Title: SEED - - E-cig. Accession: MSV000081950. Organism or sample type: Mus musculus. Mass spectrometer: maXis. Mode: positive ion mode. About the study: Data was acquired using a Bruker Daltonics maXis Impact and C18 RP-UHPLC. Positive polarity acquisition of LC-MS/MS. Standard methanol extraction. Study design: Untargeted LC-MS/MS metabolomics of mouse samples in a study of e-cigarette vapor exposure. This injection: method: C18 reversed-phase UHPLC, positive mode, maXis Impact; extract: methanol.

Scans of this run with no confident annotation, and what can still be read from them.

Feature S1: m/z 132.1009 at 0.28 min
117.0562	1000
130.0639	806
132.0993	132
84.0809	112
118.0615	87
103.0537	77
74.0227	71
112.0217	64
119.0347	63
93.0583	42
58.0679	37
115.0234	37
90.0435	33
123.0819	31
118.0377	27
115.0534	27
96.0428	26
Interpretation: Ion formula C6H14NO2+; adduct and structure open. A better scan would help confirm this. Much of the strong signal is not assigned to this ion.

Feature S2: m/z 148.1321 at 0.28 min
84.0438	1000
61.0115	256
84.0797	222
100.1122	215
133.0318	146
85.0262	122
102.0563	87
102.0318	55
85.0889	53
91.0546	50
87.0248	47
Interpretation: Fragments with one fitting formula: 100.1122 C6H14N+.

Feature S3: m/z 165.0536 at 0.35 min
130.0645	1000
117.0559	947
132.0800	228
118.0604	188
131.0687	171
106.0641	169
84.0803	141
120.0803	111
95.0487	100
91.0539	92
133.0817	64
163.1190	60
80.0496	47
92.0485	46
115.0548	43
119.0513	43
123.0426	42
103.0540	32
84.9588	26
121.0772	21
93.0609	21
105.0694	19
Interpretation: Fragments with one fitting formula: 130.0645 C9H8N+, 91.0539 C7H7+.

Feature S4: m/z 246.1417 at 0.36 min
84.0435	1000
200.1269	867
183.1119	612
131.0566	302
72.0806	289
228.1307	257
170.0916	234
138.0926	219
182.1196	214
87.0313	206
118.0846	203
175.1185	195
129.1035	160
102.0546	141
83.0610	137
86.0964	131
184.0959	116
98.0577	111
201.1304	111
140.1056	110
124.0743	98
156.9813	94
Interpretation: Mass differences fit H2O to 228.1307. Fragments with one fitting formula: 118.0846 C5H12NO2+, 86.0964 C5H12N+, 84.0435 C4H6NO+, 72.0806 C4H10N+.

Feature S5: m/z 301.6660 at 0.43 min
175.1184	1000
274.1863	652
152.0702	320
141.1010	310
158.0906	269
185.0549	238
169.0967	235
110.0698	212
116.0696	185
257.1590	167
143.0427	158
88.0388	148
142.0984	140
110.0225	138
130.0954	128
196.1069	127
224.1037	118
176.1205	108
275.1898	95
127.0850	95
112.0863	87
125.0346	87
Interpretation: Fragments with one fitting formula: 88.0388 C3H6NO2+.

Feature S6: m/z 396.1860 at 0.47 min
246.1340	1000
200.1275	686 [C10H18NO3+]
228.1210	261 [C11H18NO4+]
218.1361	136 [C10H20NO4+]
136.0755	114 [C8H10NO+]
131.0567	112
201.1308	108
247.1369	96
332.1693	80 [C15H26NO7+ loss of CH2O2 + H2O]
210.1099	76 [C11H16NO3+]
164.1060	71 [C10H14NO+]
182.1168	67 [C10H16NO2+]
130.0853	56 [C6H12NO2+]
110.0710	53
152.0698	48 [C8H10NO2+]
120.0803	48 [C8H10N+]
394.1674	46
263.0984	45
132.0714	43
162.0543	43 [C9H8NO2+]
132.1003	43 [C6H14NO2+]
155.0778	42
Interpretation: C16H30NO10+; most likely C16H29NO10 as [M+H]+. No structure assigned. Confidence 0.78.

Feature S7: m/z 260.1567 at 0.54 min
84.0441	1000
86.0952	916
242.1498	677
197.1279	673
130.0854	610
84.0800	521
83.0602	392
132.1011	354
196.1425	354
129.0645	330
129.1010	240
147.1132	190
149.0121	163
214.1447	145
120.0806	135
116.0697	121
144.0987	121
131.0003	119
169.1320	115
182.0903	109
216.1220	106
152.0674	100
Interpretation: Fragments with one fitting formula: 86.0952 C5H12N+.

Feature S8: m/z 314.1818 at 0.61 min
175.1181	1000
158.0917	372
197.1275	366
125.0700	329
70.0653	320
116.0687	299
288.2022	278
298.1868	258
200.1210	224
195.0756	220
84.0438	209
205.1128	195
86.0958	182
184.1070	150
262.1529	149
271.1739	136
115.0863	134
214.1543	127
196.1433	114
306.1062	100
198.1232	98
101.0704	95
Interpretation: Ranked ion formulas (unconfirmed): C13H24N5O4+ (78% of fragment height). Mass differences fit HNCO to 271.1739. Fragments with one fitting formula: 116.0687 C5H10NO2+, 115.0863 C5H11N2O+, 101.0704 C4H9N2O+, 86.0958 C5H12N+, 84.0438 C4H6NO+, 70.0653 C4H8N+.
